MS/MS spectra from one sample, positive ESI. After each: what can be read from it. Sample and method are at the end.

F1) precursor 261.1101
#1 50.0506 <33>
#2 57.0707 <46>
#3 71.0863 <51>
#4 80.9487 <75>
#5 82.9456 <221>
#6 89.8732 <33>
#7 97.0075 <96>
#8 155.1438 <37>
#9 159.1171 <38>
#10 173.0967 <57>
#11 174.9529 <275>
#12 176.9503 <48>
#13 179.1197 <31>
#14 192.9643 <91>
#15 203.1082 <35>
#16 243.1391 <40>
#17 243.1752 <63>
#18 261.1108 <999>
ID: By mass alone: 159.1171 C12H15+. No confident formula. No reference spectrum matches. The spectrum may be mixed. Eluted at 1.1 min. CE 27.5.

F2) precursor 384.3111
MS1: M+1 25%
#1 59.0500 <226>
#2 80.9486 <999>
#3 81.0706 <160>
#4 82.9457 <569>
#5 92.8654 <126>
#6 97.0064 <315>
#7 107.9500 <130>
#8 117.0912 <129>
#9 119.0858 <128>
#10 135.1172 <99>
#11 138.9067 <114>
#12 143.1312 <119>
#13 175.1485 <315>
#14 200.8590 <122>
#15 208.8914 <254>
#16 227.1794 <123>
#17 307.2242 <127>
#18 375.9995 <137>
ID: Ion formula probably C22H42NO4+. This spectrum alone may not be enough to confirm it. Much of the strong signal is not assigned to this ion. Eluted at 1.1 min. CE 27.5.

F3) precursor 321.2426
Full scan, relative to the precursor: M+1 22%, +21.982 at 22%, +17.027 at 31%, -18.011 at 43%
#1 65.9410 <999>
#2 81.0705 <182> <C6H9+>
#3 82.9456 <129>
#4 85.0655 <246> <C5H9O+>
#5 93.0705 <260> <C7H9+>
#6 95.0862 <412> <C7H11+>
#7 97.0059 <249>
#8 99.0447 <177> <C5H7O2+>
#9 105.0706 <182> <C8H9+>
#10 107.0861 <143> <C8H11+>
#11 109.0654 <156> <C7H9O+>
#12 109.1018 <137> <C8H13+>
#13 113.0969 <127> <C7H13O+>
#14 119.0860 <264> <C9H11+>
#15 121.1017 <235> <C9H13+>
#16 125.0963 <164> <C8H13O+>
#17 133.1015 <192> <C10H13+>
#18 135.1170 <404> <C10H15+>
#19 147.1170 <173> <C11H15+>
#20 149.0967 <130> <C10H13O+>
#21 149.1325 <131> <C11H17+>
#22 151.1123 <125> <C10H15O+>
#23 159.1173 <204> <C12H15+>
#24 173.1329 <198> <C13H17+>
#25 175.1486 <726> <C13H19+>
#26 227.1807 <123> <C17H23+ (loss of C3H10O3)>
#27 248.1033 <117>
#28 303.2324 <198> <C20H31O2+ (loss of H2O)>
ID: Ion C20H33O3+, likely [M+H]+ of C20H32O3; structure open. (p = 0.72). Eluted at 1.1 min. CE 27.5.

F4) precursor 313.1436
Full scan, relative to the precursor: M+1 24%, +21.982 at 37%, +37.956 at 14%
#1 57.0707 <26>
#2 59.0500 <33>
#3 80.9486 <467>
#4 82.9456 <14>
#5 91.0549 <999> <C7H7+>
#6 97.0086 <23>
#7 109.1016 <11>
#8 137.0959 <14>
#9 138.9068 <34>
#10 149.0237 <339> <C8H5O3+>
#11 159.0210 <43>
#12 187.9326 <11>
#13 191.0706 <42> <C11H11O3+>
#14 196.8656 <51>
#15 203.8434 <10>
#16 209.0813 <59> <C11H13O4+>
#17 215.0836 <59>
#18 215.0924 <11>
#19 243.1585 <11>
#20 275.1408 <28>
#21 303.7584 <13>
#22 313.1428 <18> <precursor>
ID: Likely Benzyl butyl phthalate, CCCCOC(=O)c1ccccc1C(=O)OCc1ccccc1 or a close isomer (C19H20O4, [M+H]+). Likely class: Benzene and substituted derivatives. (p = 0.80). Eluted at 1.1 min. CE 27.5.
Ranked candidates for C19H20O4 [M+H]+: Benzyl butyl phthalate, CCCCOC(=O)c1ccccc1C(=O)OCc1ccccc1 (0.80); none of these (0.20)

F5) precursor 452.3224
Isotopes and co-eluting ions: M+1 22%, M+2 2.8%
#1 57.0708 <94> <C4H9+>
#2 80.9485 <276>
#3 82.9457 <116>
#4 89.0604 <866> <C4H9O2+>
#5 97.0062 <101>
#6 97.0088 <70>
#7 98.9193 <61>
#8 101.0967 <60> <C6H13O+>
#9 107.0710 <178> <C4H11O3+>
#10 111.0446 <72> <C6H7O2+>
#11 133.0867 <301> <C6H13O3+>
#12 139.0757 <62> <C8H11O2+>
#13 145.1227 <763> <C8H17O2+>
#14 149.1176 <114> <C7H17O3+>
#15 155.0706 <705> <C8H11O3+>
#16 156.8656 <62>
#17 157.0863 <206> <C8H13O3+>
#18 163.1332 <999> <C8H19O3+>
#19 173.0816 <79> <C8H13O4+>
#20 198.8626 <88>
#21 199.0970 <62> <C10H15O4+>
#22 208.8918 <66>
#23 217.1071 <258> <C10H17O5+>
#24 239.1494 <227> <C10H23O6+>
#25 255.1593 <146>
#26 261.1336 <133>
#27 273.1699 <100>
#28 317.1967 <302>
ID: Likely Bis[2-(2-butoxyethoxy)ethyl] hexandioate, CCCCOCCOCCOC(=O)CCCCC(=O)OCCOCCOCCCC (C22H42O8, [M+NH4]+). (p = 0.71). Eluted at 1.1 min. CE 27.5.
Ranked candidates for C22H42O8 [M+NH4]+: Bis[2-(2-butoxyethoxy)ethyl] hexandioate, CCCCOCCOCCOC(=O)CCCCC(=O)OCCOCCOCCCC (0.71); none of these (0.29)

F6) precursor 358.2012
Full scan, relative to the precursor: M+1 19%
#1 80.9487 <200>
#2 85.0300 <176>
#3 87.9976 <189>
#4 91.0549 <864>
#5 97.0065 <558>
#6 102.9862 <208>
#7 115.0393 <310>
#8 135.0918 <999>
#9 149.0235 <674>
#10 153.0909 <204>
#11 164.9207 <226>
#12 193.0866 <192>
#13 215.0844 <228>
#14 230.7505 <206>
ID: Ion formula probably C21H28NO4+. A better scan would help confirm this. Eluted at 1.2 min. CE 27.5.

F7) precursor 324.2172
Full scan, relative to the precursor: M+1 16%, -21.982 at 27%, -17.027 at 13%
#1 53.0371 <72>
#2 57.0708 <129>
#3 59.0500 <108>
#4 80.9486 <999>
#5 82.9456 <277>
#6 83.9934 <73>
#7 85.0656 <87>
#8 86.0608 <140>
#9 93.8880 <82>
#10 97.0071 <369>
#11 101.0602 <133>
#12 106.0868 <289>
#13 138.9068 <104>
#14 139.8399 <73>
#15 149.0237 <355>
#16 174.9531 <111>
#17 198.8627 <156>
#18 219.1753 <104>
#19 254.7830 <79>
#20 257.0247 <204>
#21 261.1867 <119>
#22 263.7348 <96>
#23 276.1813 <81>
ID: Ion formula probably C18H30NO4+. Much of the strong signal is not assigned to this ion. Eluted at 1.2 min. CE 27.5.

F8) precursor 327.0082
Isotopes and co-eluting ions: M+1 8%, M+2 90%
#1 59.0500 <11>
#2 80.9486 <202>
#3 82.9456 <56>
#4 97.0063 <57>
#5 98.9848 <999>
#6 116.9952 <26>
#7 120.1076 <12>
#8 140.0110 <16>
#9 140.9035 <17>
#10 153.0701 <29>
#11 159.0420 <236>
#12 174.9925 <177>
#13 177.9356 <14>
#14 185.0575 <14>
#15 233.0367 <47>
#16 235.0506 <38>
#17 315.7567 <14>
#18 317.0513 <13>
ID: Ion formula probably C9H19Cl3O4P+. Eluted at 1.2 min. CE 27.5.

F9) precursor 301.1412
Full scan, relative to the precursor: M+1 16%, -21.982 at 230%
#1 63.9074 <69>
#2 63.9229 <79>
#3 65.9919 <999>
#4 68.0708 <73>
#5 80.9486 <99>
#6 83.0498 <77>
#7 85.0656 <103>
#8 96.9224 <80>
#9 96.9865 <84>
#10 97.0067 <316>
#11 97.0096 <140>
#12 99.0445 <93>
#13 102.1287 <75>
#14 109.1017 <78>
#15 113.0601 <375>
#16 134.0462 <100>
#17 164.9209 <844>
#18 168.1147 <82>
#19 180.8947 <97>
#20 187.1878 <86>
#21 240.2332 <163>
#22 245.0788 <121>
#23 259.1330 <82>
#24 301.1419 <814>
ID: Ion formula probably C16H22NaO4+. A better scan would help confirm this. Much of the strong signal is not assigned to this ion. Eluted at 1.2 min. CE 27.5.

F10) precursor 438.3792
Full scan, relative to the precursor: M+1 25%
#1 71.9805 <77>
#2 80.9485 <485>
#3 89.0603 <731>
#4 90.9775 <88>
#5 97.0053 <122>
#6 97.0080 <219>
#7 107.0710 <120> <C4H11O3+>
#8 133.0863 <999>
#9 177.1125 <204>
#10 182.0866 <86>
#11 196.8652 <165>
#12 206.8944 <100>
#13 239.1495 <424> <C10H23O6+>
#14 288.9011 <92>
ID: Ion C23H52NO6+, likely [M+NH4]+ of C23H48O6; structure open. Likely class: Organooxygen compounds. A better scan would help confirm this. (p = 0.88). Eluted at 1.3 min. CE 27.5.
Ranked candidates for C23H48O6 [M+NH4]+: 2-[2-[2-[2-(2-tridecoxyethoxy)ethoxy]ethoxy]ethoxy]ethanol, CCCCCCCCCCCCCOCCOCCOCCOCCOCCO (0.25); CCCCCCCCCCCC(C)OCCOCCOCCOCCOCCO (in silico) (0.04); none of these (0.71)

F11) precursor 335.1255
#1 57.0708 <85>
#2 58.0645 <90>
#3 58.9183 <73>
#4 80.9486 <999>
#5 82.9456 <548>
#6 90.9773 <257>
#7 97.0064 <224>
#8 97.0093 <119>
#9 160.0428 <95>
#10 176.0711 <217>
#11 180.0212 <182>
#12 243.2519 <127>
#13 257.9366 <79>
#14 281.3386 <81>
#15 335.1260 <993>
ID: Ion formula C19H20NaO4+; adduct and structure open. This ion alone may not settle the call. The spectrum may be mixed. Eluted at 1.3 min. CE 27.5.

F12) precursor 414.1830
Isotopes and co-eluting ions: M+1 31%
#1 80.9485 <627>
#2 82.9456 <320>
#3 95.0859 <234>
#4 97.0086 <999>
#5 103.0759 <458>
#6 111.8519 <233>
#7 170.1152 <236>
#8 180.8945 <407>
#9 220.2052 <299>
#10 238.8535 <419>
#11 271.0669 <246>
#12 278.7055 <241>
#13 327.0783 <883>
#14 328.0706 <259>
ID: By mass alone: 103.0759 C5H11O2+, 95.0859 C7H11+. No confident formula. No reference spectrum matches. Eluted at 1.3 min. CE 27.5.

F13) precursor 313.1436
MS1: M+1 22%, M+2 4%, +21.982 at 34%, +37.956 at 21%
#1 57.0707 <28>
#2 59.0500 <37>
#3 66.0529 <121>
#4 76.9439 <11>
#5 80.9485 <133>
#6 83.0497 <20>
#7 90.9771 <11>
#8 91.0549 <999> <C7H7+>
#9 97.0052 <13>
#10 97.0079 <38>
#11 129.8882 <12>
#12 133.8451 <12>
#13 149.0236 <293> <C8H5O3+>
#14 159.0210 <51>
#15 191.0705 <31>
#16 196.8666 <18>
#17 209.0807 <61> <C11H13O4+>
#18 215.0838 <50>
#19 234.2674 <11>
#20 244.2478 <11>
#21 261.8306 <15>
#22 275.1409 <24>
#23 293.1473 <13>
#24 313.1440 <13> <precursor>
ID: Likely Benzyl butyl phthalate, CCCCOC(=O)c1ccccc1C(=O)OCc1ccccc1 or a close isomer (C19H20O4, [M+H]+). Likely class: Benzene and substituted derivatives. (p = 0.81). Eluted at 1.3 min. CE 27.5.
Ranked candidates for C19H20O4 [M+H]+: Benzyl butyl phthalate, CCCCOC(=O)c1ccccc1C(=O)OCc1ccccc1 (0.81); none of these (0.19)

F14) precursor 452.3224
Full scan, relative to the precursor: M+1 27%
#1 57.0707 <115> <C4H9+>
#2 65.9589 <78>
#3 65.9607 <496>
#4 73.0656 <52> <C4H9O+>
#5 80.9485 <239>
#6 82.9456 <67>
#7 89.0604 <829> <C4H9O2+>
#8 90.9772 <55>
#9 97.0059 <109>
#10 97.0091 <102>
#11 100.0323 <49>
#12 107.0708 <161> <C4H11O3+>
#13 111.0445 <101> <C6H7O2+>
#14 133.0862 <268> <C6H13O3+>
#15 145.1226 <700> <C8H17O2+>
#16 149.1175 <136> <C7H17O3+>
#17 155.0705 <565> <C8H11O3+>
#18 157.0862 <151> <C8H13O3+>
#19 163.1331 <999> <C8H19O3+>
#20 173.0813 <92> <C8H13O4+>
#21 217.1073 <282> <C10H17O5+>
#22 239.1488 <177> <C10H23O6+>
#23 255.1593 <125>
#24 261.1339 <68>
#25 269.1826 <50>
#26 277.1652 <53> <C13H25O6+>
#27 317.1959 <311>
#28 411.1805 <76>
ID: Tentatively Bis[2-(2-butoxyethoxy)ethyl] hexandioate, CCCCOCCOCCOC(=O)CCCCC(=O)OCCOCCOCCCC (C22H42O8, [M+NH4]+). (p = 0.69). Eluted at 1.3 min. CE 27.5.
Ranked candidates for C22H42O8 [M+NH4]+: Bis[2-(2-butoxyethoxy)ethyl] hexandioate, CCCCOCCOCCOC(=O)CCCCC(=O)OCCOCCOCCCC (0.69); none of these (0.31)

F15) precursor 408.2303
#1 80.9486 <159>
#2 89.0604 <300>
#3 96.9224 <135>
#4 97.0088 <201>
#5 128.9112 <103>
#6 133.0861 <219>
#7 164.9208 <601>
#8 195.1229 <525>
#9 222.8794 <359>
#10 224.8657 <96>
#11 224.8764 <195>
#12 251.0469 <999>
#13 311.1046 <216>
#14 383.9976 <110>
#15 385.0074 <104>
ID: By mass alone: 133.0861 C6H13O3+, 89.0604 C4H9O2+. Often a marker: 133.0861 (polyethylene glycol unit), 89.0604 (polyethylene glycol unit); isomers are possible. No confident formula. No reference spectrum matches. The spectrum may be mixed. Eluted at 1.3 min. CE 27.5.

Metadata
Organism: Homo sapiens
Instrument: Thermo Q Exactive Orbitrap
Sample metadata: method: ACN phase; reversed phase C18; positive mode; strain: TERT-hWA; extract: ACN phase; time: day 12; treatment: adipogenic differentiation cocktail; material: Adipocyte spheroids
Project: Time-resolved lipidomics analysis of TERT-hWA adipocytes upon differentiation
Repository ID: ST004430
